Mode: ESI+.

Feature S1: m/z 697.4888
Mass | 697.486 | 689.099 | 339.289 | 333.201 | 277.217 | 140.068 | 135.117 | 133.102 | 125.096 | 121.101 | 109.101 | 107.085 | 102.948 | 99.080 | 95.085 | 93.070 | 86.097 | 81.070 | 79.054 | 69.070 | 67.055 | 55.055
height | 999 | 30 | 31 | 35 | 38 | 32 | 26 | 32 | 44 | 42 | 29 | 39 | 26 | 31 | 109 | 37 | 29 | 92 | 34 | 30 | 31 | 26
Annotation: Low-mass fragments fit 135.117 C10H15+, 109.101 C8H13+, 107.085 C8H11+, 95.085 C7H11+, 93.070 C7H9+, 86.097 C5H12N+, 81.070 C6H9+, 79.054 C6H7+, 69.070 C5H9+, 67.055 C5H7+, 55.055 C4H7+. No confident formula. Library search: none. Retention time: 5.1 min.

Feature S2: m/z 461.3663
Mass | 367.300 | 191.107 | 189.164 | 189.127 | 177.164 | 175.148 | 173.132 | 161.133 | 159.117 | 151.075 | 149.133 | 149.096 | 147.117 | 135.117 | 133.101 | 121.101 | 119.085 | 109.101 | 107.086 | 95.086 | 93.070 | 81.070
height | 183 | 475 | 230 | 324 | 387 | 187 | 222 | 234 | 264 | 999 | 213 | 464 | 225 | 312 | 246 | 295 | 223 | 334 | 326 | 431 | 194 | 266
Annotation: Low-mass fragments fit 173.132 C13H17+, 161.133 C12H17+, 159.117 C12H15+, 149.133 C11H17+, 147.117 C11H15+, 135.117 C10H15+, 119.085 C9H11+, 109.101 C8H13+, 107.086 C8H11+, 95.086 C7H11+, 93.070 C7H9+, 81.070 C6H9+. Ranked ion formulas (unconfirmed): C26H53O4S+ (score 0.30, explains 100%). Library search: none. Retention time: 5.1 min.

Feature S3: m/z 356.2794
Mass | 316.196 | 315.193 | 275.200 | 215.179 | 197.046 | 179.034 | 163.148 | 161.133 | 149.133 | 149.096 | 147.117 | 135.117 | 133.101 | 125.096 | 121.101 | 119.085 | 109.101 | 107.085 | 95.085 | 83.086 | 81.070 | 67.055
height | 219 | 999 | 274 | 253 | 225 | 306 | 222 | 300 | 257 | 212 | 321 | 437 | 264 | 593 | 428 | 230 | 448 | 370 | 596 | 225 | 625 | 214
ion | - | - | C18H27O2+ (C2H11NO2 lost) | - | - | - | C12H19+ | C12H17+ | C11H17+ | C10H13O+ | C11H15+ | C10H15+ | - | C8H13O+ | - | C9H11+ | C8H13+ | C8H11+ | C7H11+ | C6H11+ | C6H9+ | C5H7+
Annotation: Ion C20H38NO4+, likely [M+NH4]+ of C20H34O4; structure open. (p = 0.86). Retention time: 5.1 min.

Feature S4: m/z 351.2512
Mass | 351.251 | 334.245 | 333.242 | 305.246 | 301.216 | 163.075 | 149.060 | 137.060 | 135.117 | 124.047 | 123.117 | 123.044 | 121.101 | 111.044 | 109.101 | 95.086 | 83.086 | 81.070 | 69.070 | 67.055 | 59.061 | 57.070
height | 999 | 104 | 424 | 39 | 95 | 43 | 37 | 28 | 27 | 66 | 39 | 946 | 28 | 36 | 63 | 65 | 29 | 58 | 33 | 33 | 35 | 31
ion | C21H35O4+ precursor | - | C21H33O3+ (H2O lost) | C20H33O2+ (CH2O2 lost) | C20H29O2+ (CH6O2 lost) | C10H11O2+ | - | - | - | - | C9H15+ | C7H7O2+ | - | - | C8H13+ | C7H11+ | - | C6H9+ | - | - | - | -
Annotation: Best ion formula, uncertain: C21H35O4+. This scan alone may not settle the call. (p = 0.85). Retention time: 5.2 min.

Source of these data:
Sample origin: Mus musculus
Mass spectrometer: Q Exactive
Preparation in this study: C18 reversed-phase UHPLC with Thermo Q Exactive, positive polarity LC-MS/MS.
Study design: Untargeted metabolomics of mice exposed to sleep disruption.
Run details: method: C18 reversed-phase UHPLC, positive mode, Q Exactive; treatment: sleep disruption (group not specified); strain: C57BL/6N
Data set: ONR MouseStudy
Tags: Sleep disruption
